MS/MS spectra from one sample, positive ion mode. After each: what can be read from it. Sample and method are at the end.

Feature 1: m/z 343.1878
83.0861,44 <C6H11+>
84.0813,4
89.0603,13 <C4H9O2+>
95.0862,6 <C7H11+>
98.9846,100 <H4O4P+>
101.0965,34 <C6H13O+>
107.0860,4 <C8H11+>
109.1016,6 <C8H13+>
121.1015,4
123.0807,5
125.0000,31 <C2H6O4P+>
143.0104,81 <C2H8O5P+>
169.0259,6 <C4H10O5P+>
187.0368,9 <C4H12O6P+>
197.1295,5
199.0730,25 <C6H16O5P+>
223.1449,4
225.1238,6
240.2323,4
241.1551,5
243.0992,90 <C8H20O6P+>
253.0740,6
293.1857,7
297.0645,8
299.1622,4
311.1963,21
325.2121,17
343.1883,20 <C14H32O7P+ precursor>
ID: Tentatively bis(2-butoxyethyl) 2-hydroxyethyl phosphate, CCCCOCCOP(=O)(OCCO)OCCOCCCC (C14H31O7P, [M+H]+). tR 8.1 min.
Possible structures for C14H31O7P [M+H]+ (probability): bis(2-butoxyethyl) 2-hydroxyethyl phosphate, CCCCOCCOP(=O)(OCCO)OCCOCCCC 0.61; CCCCOCCOCCOP(=O)(O)OCCOCCCC (in silico) 0.05; other 0.34

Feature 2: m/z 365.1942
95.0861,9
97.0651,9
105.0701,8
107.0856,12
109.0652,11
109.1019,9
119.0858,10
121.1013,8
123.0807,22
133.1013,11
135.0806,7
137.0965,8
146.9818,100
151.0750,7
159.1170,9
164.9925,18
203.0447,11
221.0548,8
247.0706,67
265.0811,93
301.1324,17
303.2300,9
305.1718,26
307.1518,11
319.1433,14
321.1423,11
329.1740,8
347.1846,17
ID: Ion formula probably C20H29O6+. This scan alone may not settle the call. tR 8.1 min.

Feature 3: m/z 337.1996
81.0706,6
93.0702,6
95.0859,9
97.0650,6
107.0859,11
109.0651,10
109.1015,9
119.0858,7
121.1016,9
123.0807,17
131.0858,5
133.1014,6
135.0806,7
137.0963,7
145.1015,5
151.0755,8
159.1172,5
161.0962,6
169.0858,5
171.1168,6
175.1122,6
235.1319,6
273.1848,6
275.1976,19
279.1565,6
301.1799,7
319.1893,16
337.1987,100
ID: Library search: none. No confident formula. Mass differences fit H2O to 319.1893, 2 H2O to 301.1799, CH2O2 + H2O to 273.1848. Small ions: 171.1168 C13H15+, 159.1172 C12H15+, 145.1015 C11H13+, 137.0963 C9H13O+, 135.0806 C9H11O+, 133.1014 C10H13+, 131.0858 C10H11+, 119.0858 C9H11+, 109.1015 C8H13+, 109.0651 C7H9O+, 107.0859 C8H11+, 97.0650 C6H9O+, 95.0859 C7H11+, 93.0702 C7H9+, 81.0706 C6H9+. tR 8.1 min.

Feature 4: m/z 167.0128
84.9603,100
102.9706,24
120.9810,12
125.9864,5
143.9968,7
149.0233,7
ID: Likely inorganic or metal-containing ion. tR 8.1 min.

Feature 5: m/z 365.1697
93.0706,5 <C7H9+>
95.0860,5 <C7H11+>
97.0653,4 <C6H9O+>
107.0860,5 <C8H11+>
109.0653,5 <C7H9O+>
109.1016,4 <C8H13+>
119.0858,5 <C9H11+>
121.1014,5
123.0808,10
133.1011,5 <C10H13+>
139.0754,4 <C8H11O2+>
146.9818,41 <C2H5NaO4P+>
149.0963,4 <C10H13O+>
164.9924,7 <C2H7NaO5P+>
203.0443,4 <C6H13NaO4P+>
247.0706,30 <C8H17NaO5P+>
265.0812,41 <C8H19NaO6P+>
283.1210,4
287.1621,4 <C11H28O6P+ (C3H3NaO lost)>
301.1317,8
303.2300,6
305.1726,16
307.1518,5
307.1880,4
319.1439,6
321.1440,5 <C12H27NaO6P+ (C2H4O lost)>
347.1844,9
365.1705,100 <C14H31NaO7P+ precursor>
ID: Tentatively bis(2-butoxyethyl) 2-hydroxyethyl phosphate, CCCCOCCOP(=O)(OCCO)OCCOCCCC (C14H31O7P, [M+Na]+). tR 8.1 min.
Possible structures for C14H31O7P [M+Na]+ (probability): bis(2-butoxyethyl) 2-hydroxyethyl phosphate, CCCCOCCOP(=O)(OCCO)OCCOCCCC 0.67; other 0.33

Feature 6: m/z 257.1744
81.0705,10 <C6H9+>
83.0862,6 <C6H11+>
91.0547,12 <C7H7+>
93.0704,7 <C7H9+>
95.0861,14 <C7H11+>
97.0653,6 <C6H9O+>
97.1018,4 <C7H13+>
105.0702,7 <C8H9+>
107.0859,10 <C8H11+>
109.0651,5 <C7H9O+>
109.1014,8 <C8H13+>
111.0808,5 <C7H11O+>
119.0857,11 <C9H11+>
121.1014,10
123.0806,12
133.1012,9 <C10H13+>
135.1171,7 <C10H15+>
137.0961,10 <C9H13O+>
147.1167,6 <C11H15+>
151.1483,6 <C11H19+>
161.1323,7 <C12H17+ (C2H8O4 lost)>
175.1482,38 <C13H19+ (CH6O4 lost)>
185.1325,22 <C14H17+ (H8O4 lost)>
193.1588,34 <C13H21O+ (CH2O2 + H2O lost)>
203.1430,20 <C14H19O+ (3 H2O lost)>
221.1536,100 <C14H21O2+ (2 H2O lost)>
239.1626,6
257.1745,22 <C14H25O4+ precursor>
ID: Likely formula C14H24O4 ([M+H]+, ion C14H25O4+). Likely class: Fatty Acyls. tR 8.2 min.

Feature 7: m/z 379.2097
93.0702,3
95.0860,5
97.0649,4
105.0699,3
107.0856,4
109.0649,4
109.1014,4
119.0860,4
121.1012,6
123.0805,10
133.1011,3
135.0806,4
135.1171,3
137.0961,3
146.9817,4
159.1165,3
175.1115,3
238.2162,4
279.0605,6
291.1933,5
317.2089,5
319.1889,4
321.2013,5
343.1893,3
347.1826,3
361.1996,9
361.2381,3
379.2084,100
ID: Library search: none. No confident formula. Mass differences fit H2O to 361.1996, 2 H2O to 343.1893, C2H4O2 to 319.1889. Small ions: 137.0961 C9H13O+, 135.1171 C10H15+, 135.0806 C9H11O+, 133.1011 C10H13+, 119.0860 C9H11+, 109.1014 C8H13+, 109.0649 C7H9O+, 107.0856 C8H11+, 105.0699 C8H9+, 97.0649 C6H9O+, 95.0860 C7H11+, 93.0702 C7H9+. tR 8.2 min.

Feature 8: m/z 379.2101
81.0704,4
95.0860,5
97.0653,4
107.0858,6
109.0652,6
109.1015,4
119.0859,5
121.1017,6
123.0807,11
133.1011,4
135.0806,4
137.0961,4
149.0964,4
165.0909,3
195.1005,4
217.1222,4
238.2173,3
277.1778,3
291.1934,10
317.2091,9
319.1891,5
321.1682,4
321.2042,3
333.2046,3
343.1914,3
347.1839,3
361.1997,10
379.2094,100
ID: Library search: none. No confident formula. Mass differences fit H2O to 361.1997, CH4O to 347.1839, CH2O2 to 333.2046, C2H4O2 to 319.1891. Small ions: 149.0964 C10H13O+, 137.0961 C9H13O+, 135.0806 C9H11O+, 133.1011 C10H13+, 119.0859 C9H11+, 109.1015 C8H13+, 109.0652 C7H9O+, 107.0858 C8H11+, 97.0653 C6H9O+, 95.0860 C7H11+, 81.0704 C6H9+. tR 8.1 min.

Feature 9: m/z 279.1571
81.0705,5 <C6H9+>
95.0860,7 <C7H11+>
107.0859,6 <C8H11+>
109.0651,4 <C7H9O+>
109.1016,6 <C8H13+>
119.0860,4 <C9H11+>
121.1015,5
123.0807,7
123.1170,9 <C9H15+>
133.1013,4 <C10H13+>
135.0806,4 <C9H11O+>
137.0959,3 <C9H13O+>
145.1011,3 <C11H13+>
155.1067,9 <C9H15O2+>
159.1168,5 <C12H15+>
163.1118,3 <C11H15O+>
173.1324,4 <C13H17+>
201.1270,4 <C14H17O+ (H7NaO3 lost)>
208.0991,5
219.0573,4
219.1378,5 <C14H19O2+ (H5NaO2 lost)>
221.1064,6
233.1536,6
236.1306,28
237.1384,28
261.1474,8 <C14H22NaO3+ (H2O lost)>
261.1845,4
279.1571,100 <C14H24NaO4+ precursor>
ID: Ion formula probably C14H24NaO4+. Another ion of the same compound would help confirm this. tR 8.0 min.

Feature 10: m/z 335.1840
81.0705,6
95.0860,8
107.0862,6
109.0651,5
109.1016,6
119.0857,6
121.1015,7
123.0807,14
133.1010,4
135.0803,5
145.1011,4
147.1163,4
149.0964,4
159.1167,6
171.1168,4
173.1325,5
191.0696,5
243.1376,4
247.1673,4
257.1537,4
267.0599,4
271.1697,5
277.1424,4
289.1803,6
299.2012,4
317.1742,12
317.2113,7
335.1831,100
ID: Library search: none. No confident formula. Mass differences fit H2O to 317.1742, CH2O2 to 289.1803, CH2O2 + H2O to 271.1697, C6H10O5 to 173.1325. Small ions: 173.1325 C13H17+, 171.1168 C13H15+, 159.1167 C12H15+, 149.0964 C10H13O+, 145.1011 C11H13+, 135.0803 C9H11O+, 133.1010 C10H13+, 119.0857 C9H11+, 109.1016 C8H13+, 109.0651 C7H9O+, 107.0862 C8H11+, 95.0860 C7H11+, 81.0705 C6H9+. tR 8.0 min.

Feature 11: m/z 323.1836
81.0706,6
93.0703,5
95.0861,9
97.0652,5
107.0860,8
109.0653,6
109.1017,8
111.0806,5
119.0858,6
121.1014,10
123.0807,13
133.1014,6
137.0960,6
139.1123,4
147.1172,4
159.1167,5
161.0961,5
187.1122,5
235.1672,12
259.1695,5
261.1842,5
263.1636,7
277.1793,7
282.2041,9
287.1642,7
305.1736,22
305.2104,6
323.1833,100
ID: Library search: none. No confident formula. Mass differences fit H2O to 305.1736, 2 H2O to 287.1642, CH2O2 to 277.1793, C2H4O2 to 263.1636. Small ions: 161.0961 C11H13O+, 159.1167 C12H15+, 147.1172 C11H15+, 139.1123 C9H15O+, 137.0960 C9H13O+, 133.1014 C10H13+, 119.0858 C9H11+, 111.0806 C7H11O+, 109.1017 C8H13+, 109.0653 C7H9O+, 107.0860 C8H11+, 97.0652 C6H9O+, 95.0861 C7H11+, 93.0703 C7H9+, 81.0706 C6H9+. tR 8.2 min.

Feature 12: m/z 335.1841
81.0705,4 <C6H9+>
93.0704,4 <C7H9+>
95.0859,6 <C7H11+>
97.0656,4 <C6H9O+>
105.0704,4 <C8H9+>
107.0858,7 <C8H11+>
109.0651,6 <C7H9O+>
109.1013,5 <C8H13+>
119.0859,5 <C9H11+>
121.1012,7
123.0807,11
133.1014,5 <C10H13+>
145.1010,4 <C11H13+>
147.1168,5 <C11H15+>
149.0964,4 <C10H13O+>
151.0749,5 <C9H11O2+>
159.1165,5 <C12H15+>
173.1324,4 <C13H17+>
191.0701,5
267.0605,5
271.1686,5
275.1638,6
277.1421,4 <C14H22NaO4+ (C3H6O lost)>
289.1790,5 <C16H26NaO3+ (CH2O2 lost)>
299.1643,4
317.1741,13 <C17H26NaO4+ (H2O lost)>
317.2112,6
335.1832,100 <C17H28NaO5+ precursor>
ID: Ion formula probably C17H28NaO5+. tR 8.1 min.

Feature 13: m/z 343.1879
81.0704,13 <C6H9+>
83.0862,46 <C6H11+>
89.0602,11 <C4H9O2+>
93.0702,10 <C7H9+>
95.0859,17 <C7H11+>
97.0652,9 <C6H9O+>
98.9846,100 <H4O4P+>
101.0965,31 <C6H13O+>
107.0860,12 <C8H11+>
109.0653,9 <C7H9O+>
109.1015,18 <C8H13+>
121.1012,11
123.0807,14
125.0000,34 <C2H6O4P+>
125.0959,8 <C8H13O+>
133.1012,9 <C10H13+>
137.0958,9 <C9H13O+>
143.0104,81 <C2H8O5P+>
187.0370,9 <C4H12O6P+>
199.0732,20 <C6H16O5P+>
240.2317,12
243.0990,85 <C8H20O6P+>
253.0748,20
279.0538,12
297.0642,19
308.1938,9
311.1962,19
343.1893,23 <C14H32O7P+ precursor>
ID: Tentatively bis(2-butoxyethyl) 2-hydroxyethyl phosphate, CCCCOCCOP(=O)(OCCO)OCCOCCCC (C14H31O7P, [M+H]+). Likely class: Organic phosphoric acids and derivatives. tR 8.0 min.
Possible structures for C14H31O7P [M+H]+ (probability): bis(2-butoxyethyl) 2-hydroxyethyl phosphate, CCCCOCCOP(=O)(OCCO)OCCOCCCC 0.57; CCCCOCCOCCOP(=O)(O)OCCOCCCC (in silico) 0.05; other 0.38

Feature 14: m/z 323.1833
81.0705,3 <C6H9+>
93.0704,4 <C7H9+>
95.0861,6 <C7H11+>
97.0652,3 <C6H9O+>
107.0859,6 <C8H11+>
109.0652,5 <C7H9O+>
109.1016,5 <C8H13+>
111.0053,3 <C3H4NaO3+>
119.0858,4 <C9H11+>
121.1014,6
123.0807,9
133.1011,5 <C10H13+>
137.0962,4 <C9H13O+>
147.1165,3 <C11H15+>
149.0235,3
149.0964,3 <C10H13O+>
159.1170,5 <C12H15+>
161.0956,4 <C11H13O+>
163.1119,4 <C11H15O+>
179.0703,4
235.1668,17 <C13H24NaO2+ (C3H4O3 lost)>
259.1696,3
261.1830,5 <C15H26NaO2+ (CH2O3 lost)>
263.1630,4 <C14H24NaO3+ (C2H4O2 lost)>
277.1783,6 <C15H26NaO3+ (CH2O2 lost)>
287.1641,5
305.1729,27 <C16H26NaO4+ (H2O lost)>
323.1829,100 <C16H28NaO5+ precursor>
ID: Ion formula probably C16H28NaO5+. This scan alone may not settle the call. tR 8.1 min.

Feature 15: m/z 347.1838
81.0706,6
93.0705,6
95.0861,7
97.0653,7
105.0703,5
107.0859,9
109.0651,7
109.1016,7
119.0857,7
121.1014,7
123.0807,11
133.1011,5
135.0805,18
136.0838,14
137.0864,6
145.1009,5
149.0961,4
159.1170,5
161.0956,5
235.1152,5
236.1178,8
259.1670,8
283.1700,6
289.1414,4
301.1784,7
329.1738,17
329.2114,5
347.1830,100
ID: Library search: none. No confident formula. Mass differences fit H2O to 329.1738, CH2O2 to 301.1784. Small ions: 159.1170 C12H15+, 149.0961 C10H13O+, 135.0805 C9H11O+, 133.1011 C10H13+, 119.0857 C9H11+, 109.1016 C8H13+, 109.0651 C7H9O+, 107.0859 C8H11+, 105.0703 C8H9+, 97.0653 C6H9O+, 95.0861 C7H11+, 93.0705 C7H9+. tR 8.1 min.

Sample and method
Source given for the study: environmental samples
Mass spectrometer: Q Exactive
Study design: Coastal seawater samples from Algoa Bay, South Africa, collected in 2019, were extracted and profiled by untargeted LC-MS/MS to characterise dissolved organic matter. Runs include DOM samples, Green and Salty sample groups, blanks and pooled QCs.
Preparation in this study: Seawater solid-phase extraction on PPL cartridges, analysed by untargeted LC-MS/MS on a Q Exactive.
Material: coastal sea water DOM
Extract: PPL solid-phase extraction
Title: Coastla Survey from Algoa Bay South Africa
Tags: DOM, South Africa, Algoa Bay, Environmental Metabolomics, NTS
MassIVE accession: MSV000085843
